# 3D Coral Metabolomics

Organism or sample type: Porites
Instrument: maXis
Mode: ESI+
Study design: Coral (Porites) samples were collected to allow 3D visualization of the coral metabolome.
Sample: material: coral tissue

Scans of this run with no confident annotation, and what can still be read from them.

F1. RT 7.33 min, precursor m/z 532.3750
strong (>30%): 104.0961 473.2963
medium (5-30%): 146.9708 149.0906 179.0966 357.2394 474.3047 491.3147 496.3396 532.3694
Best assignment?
Ion formula probably C26H56NNaO6P+. Class: Glycerophospholipids.
Fragment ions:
- 532.3694 precursor
- 473.2963 C23H47NaO6P+ loss of C3H9N
- 357.2394 C16H38O6P+

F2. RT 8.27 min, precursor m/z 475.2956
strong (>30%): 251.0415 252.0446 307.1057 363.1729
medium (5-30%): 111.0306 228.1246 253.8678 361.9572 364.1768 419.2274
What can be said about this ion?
Ion formula probably C28H44O4P+. A better scan would help confirm this. Much of the strong signal is not assigned to this ion.

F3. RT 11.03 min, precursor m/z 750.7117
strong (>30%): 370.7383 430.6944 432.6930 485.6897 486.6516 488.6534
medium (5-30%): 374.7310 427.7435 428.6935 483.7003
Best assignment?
Ion formula probably C51H92NO2+. Much of the strong signal is not assigned to this ion.

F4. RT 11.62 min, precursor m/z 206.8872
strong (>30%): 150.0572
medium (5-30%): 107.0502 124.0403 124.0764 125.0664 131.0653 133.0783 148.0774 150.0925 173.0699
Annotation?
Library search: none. No confident formula.
